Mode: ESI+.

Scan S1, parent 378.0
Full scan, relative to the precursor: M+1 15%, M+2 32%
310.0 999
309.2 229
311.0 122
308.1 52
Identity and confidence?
Composition C15H17Cl3N3O2+; not identified further. What was isolated is the M+2 isotope of that ion. Observed at 810 s. CE 35.

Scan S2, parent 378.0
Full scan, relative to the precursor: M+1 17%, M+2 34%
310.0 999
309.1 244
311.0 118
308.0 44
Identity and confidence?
Tentative composition C15H17Cl3N3O2+. What was isolated is the M+2 isotope of that ion. Observed at 901 s. CE 35.

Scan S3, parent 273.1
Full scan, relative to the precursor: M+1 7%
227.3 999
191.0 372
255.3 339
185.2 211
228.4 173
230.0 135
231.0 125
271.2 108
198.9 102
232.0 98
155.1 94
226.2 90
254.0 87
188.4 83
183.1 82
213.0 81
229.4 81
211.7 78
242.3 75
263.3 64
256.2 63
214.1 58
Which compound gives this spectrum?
Tentative composition C12H17O7+. This spectrum alone may not be enough to confirm it. Observed at 902 s. CE 35.

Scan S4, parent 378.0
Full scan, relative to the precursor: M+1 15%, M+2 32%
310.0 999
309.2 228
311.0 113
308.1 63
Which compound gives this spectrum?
[M+H]+ of C15H16Cl3N3O2, probably Prochloraz, CCCN(CCOc1c(Cl)cc(Cl)cc1Cl)C(=O)n1ccnc1. What was isolated is the M+2 isotope of that ion. Observed at 953 s. CE 35.

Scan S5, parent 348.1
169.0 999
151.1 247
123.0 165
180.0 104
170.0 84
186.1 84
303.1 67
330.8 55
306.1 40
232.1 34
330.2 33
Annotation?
Tentative composition C15H18N5O5+. This spectrum alone may not be enough to confirm it. Observed at 965 s. CE 35.

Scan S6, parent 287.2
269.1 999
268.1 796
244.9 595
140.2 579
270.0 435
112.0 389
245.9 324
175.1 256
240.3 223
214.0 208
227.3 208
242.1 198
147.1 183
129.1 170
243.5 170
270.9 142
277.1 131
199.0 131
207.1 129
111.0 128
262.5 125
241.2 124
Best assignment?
Tentative composition C18H23O3+. This spectrum alone may not be enough to confirm it. Observed at 977 s. CE 35.

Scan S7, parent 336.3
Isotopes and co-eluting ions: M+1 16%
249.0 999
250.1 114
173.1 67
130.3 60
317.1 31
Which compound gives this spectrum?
Tentative composition C18H42NO4+. This spectrum alone may not be enough to confirm it. Observed at 1014 s. CE 35.

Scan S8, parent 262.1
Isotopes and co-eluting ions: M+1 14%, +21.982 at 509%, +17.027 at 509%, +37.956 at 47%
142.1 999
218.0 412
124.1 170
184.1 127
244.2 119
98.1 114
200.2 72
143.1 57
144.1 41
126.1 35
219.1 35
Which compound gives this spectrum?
Tentative composition C11H20NO6+. This spectrum alone may not be enough to confirm it. Observed at 1077 s. CE 35.

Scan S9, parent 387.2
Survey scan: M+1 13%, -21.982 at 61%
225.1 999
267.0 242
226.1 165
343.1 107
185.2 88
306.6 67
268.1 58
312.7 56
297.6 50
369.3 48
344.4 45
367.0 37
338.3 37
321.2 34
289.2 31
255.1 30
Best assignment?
Tentative composition C18H27O9+. This spectrum alone may not be enough to confirm it. Observed at 1411 s. CE 35.

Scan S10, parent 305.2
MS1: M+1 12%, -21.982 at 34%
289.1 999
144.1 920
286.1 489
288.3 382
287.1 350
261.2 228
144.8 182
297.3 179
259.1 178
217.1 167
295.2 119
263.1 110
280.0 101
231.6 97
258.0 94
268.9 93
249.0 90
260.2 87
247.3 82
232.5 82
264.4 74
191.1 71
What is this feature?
Tentative composition C12H26NaO7+. This spectrum alone may not be enough to confirm it. Observed at 1492 s. CE 35.

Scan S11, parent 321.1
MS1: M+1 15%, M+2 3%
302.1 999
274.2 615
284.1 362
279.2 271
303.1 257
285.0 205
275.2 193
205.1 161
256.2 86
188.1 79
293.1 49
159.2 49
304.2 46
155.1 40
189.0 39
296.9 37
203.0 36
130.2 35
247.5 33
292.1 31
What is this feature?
Tentative composition C13H21O9+. This spectrum alone may not be enough to confirm it. Observed at 1760 s. CE 35.

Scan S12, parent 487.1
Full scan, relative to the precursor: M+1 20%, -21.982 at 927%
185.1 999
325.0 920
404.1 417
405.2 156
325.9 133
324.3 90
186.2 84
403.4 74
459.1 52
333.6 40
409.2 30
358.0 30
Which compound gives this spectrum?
Tentative composition C21H20NaO12+. This ion alone may not settle the call. Observed at 2238 s. CE 35.

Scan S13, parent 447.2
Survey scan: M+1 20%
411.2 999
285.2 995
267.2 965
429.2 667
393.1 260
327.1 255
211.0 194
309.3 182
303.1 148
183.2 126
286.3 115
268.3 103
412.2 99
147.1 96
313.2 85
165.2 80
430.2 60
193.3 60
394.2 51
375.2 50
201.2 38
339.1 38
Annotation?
Tentative composition C22H31N4O6+. This spectrum alone may not be enough to confirm it. Observed at 2617 s. CE 35.

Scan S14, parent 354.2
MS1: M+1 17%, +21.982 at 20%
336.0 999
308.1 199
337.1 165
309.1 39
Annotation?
Tentative composition C18H28NO6+. This spectrum alone may not be enough to confirm it. Observed at 2708 s. CE 35.

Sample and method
Organism listed for the study: Lotus japonicus
MS platform: LTQ-FT (Thermo Fisher Scientific)
Run details: ecotype: MG-20; tissue: flower; organism: Lotus japonicus
Project: Metabolic profiling of flavonoids in Lotus japonicus
